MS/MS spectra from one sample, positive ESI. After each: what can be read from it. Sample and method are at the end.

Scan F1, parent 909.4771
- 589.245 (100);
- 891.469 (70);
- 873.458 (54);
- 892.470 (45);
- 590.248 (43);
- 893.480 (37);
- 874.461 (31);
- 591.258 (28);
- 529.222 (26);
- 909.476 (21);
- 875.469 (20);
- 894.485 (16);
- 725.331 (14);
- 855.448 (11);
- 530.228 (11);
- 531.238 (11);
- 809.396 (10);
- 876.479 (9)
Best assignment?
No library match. Formula: undetermined. Precursor loses H2O to 891.469, 2 H2O to 873.458, 3 H2O to 855.448. It comes off at 9.4 min.

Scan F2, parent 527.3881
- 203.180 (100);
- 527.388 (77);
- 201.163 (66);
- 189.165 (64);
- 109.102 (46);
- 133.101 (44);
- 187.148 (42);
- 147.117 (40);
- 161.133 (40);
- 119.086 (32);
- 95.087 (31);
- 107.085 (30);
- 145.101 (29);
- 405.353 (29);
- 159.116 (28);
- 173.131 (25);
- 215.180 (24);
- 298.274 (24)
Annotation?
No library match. Formula: undetermined. Small ions: 161.133 C12H17+, 147.117 C11H15+, 119.086 C9H11+. It comes off at 9.6 min.

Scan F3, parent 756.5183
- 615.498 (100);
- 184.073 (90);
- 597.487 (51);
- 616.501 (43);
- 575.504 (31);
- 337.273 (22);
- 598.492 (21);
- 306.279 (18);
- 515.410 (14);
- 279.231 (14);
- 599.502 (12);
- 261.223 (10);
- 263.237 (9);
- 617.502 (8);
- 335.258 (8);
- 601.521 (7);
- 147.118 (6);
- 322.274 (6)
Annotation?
Ion formula C41H75NO9P+; adduct and structure open. (p = 1.00). It comes off at 9.6 min.
Fragment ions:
  m/z 147.118 C11H15+
  m/z 184.073 C5H15NO4P+
  m/z 261.223 C18H29O+
  m/z 263.237 C18H31O+
  m/z 597.487 C32H70O7P+
  m/z 601.521 C39H69O4+

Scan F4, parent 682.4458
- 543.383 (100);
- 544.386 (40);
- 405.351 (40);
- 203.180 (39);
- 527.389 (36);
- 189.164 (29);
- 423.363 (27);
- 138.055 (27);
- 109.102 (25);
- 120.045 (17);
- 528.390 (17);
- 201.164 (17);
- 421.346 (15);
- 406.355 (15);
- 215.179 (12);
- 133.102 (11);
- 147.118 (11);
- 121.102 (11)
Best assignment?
Best ion formula, uncertain: C44H60NO5+. It comes off at 9.6 min.

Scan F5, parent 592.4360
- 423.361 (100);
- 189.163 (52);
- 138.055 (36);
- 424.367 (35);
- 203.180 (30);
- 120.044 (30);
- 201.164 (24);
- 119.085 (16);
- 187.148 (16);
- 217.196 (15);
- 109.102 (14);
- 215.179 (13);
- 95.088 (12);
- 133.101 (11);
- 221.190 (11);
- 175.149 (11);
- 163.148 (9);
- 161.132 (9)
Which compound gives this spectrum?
Best ion formula, uncertain: C38H58NO4+. It comes off at 9.7 min.

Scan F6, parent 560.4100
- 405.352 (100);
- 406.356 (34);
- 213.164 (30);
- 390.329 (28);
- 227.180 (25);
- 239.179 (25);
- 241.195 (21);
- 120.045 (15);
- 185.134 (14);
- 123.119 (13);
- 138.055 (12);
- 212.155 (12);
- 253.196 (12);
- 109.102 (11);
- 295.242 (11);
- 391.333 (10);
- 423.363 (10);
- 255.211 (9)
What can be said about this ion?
Best ion formula, uncertain: C37H54NO3+. It comes off at 9.7 min.

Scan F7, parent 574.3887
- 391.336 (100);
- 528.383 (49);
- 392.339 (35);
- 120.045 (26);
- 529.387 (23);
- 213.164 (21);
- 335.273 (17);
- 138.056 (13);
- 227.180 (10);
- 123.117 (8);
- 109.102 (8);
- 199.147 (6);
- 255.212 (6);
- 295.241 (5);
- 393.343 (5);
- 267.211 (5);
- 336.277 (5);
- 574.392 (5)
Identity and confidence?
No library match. Formula: undetermined. Small ions: 138.056 C7H8NO2+, 123.117 C9H15+, 109.102 C8H13+. It comes off at 9.9 min.

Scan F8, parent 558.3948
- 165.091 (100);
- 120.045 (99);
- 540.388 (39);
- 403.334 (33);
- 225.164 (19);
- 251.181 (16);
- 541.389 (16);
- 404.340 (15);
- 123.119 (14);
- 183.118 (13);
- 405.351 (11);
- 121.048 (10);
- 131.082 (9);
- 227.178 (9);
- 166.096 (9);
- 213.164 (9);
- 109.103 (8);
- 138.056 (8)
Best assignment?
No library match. Formula: undetermined. Precursor loses H2O to 540.388. Small ions: 138.056 C7H8NO2+, 131.082 C5H11N2O2+. It comes off at 9.9 min.

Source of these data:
Source given for the study: food metagenome
Acquired on: maXis
Material: pumpkin seeds
Data set: GFOP - subsets - Qemistree
